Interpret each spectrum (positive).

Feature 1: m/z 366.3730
366.3730 100 precursor
135.1168 44 C10H15+
111.1169 45 C8H15+
97.1012 91 C7H13+
95.0855 70 C7H11+
83.0856 97 C6H11+
81.0701 53 C6H9+
71.0858 51 C5H11+
69.0702 86 C5H9+
57.0704 76 C4H9+
Interpretation: C24H48NO+; most likely C24H47NO as [M+H]+. No structure assigned. Class: Fatty Acyls. Confidence 0.95. Retention time: 571 s.

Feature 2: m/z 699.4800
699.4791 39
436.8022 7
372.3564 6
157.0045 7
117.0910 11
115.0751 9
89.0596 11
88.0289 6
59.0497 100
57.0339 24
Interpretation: Fragments with one fitting formula: 117.0910 C6H13O2+, 115.0751 C6H11O2+, 89.0596 C4H9O2+, 59.0497 C3H7O+, 57.0339 C3H5O+. Formula candidates: C40H68NaO8+ (80% of fragment height). Retention time: 572 s.

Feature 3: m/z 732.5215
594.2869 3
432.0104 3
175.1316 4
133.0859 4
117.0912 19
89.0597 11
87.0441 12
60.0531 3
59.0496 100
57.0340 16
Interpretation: Fragments with one fitting formula: 117.0912 C6H13O2+, 89.0597 C4H9O2+, 87.0441 C4H7O2+, 59.0496 C3H7O+, 57.0340 C3H5O+. Retention time: 572 s.

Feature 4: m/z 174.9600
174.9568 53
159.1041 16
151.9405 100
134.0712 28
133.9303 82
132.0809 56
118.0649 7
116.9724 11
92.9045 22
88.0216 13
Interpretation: Reads as inorganic or metal-containing ion. This scan alone may not settle the call. Confidence 0.78. Retention time: 575 s.

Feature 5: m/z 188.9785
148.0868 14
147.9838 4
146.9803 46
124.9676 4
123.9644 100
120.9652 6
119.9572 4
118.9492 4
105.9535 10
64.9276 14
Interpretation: Reads as inorganic or metal-containing ion. Confidence 0.80. Retention time: 575 s.

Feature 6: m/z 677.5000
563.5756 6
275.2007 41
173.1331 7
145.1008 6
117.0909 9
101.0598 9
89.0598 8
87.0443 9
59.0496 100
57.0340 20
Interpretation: Fragments with one fitting formula: 173.1331 C13H17+, 145.1008 C11H13+, 117.0909 C6H13O2+, 101.0598 C5H9O2+, 89.0598 C4H9O2+, 87.0443 C4H7O2+, 59.0496 C3H7O+, 57.0340 C3H5O+. Formula candidates: C40H69O8+ (75% of fragment height). Retention time: 575 s.

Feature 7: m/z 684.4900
129.0542 7 C6H9O3+
119.0854 28 C9H11+
117.0906 12 C6H13O2+
111.0440 24 C6H7O2+
95.0854 9 C7H11+
87.0441 11 C4H7O2+
83.0857 9 C6H11+
67.0546 8 C5H7+
59.0496 100 C3H7O+
57.0704 9 C4H9+
Interpretation: Best ion formula, uncertain: C34H70NO12+. The call may need more than this one scan. Confidence 0.62. Retention time: 576 s.

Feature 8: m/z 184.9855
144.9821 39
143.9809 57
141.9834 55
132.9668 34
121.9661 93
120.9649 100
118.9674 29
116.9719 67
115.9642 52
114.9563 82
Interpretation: Reads as inorganic or metal-containing ion. Confidence 0.80. Retention time: 578 s.

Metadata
Sample origin: Mus musculus
Mass spectrometer: Q Exactive
Extract: methanol-water (4:1)
Material: serum
Method: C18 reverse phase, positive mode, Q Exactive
Strain: C57BL/6N
Treatment: sleep deprivation
Study: ONR Primary - plasma
Repository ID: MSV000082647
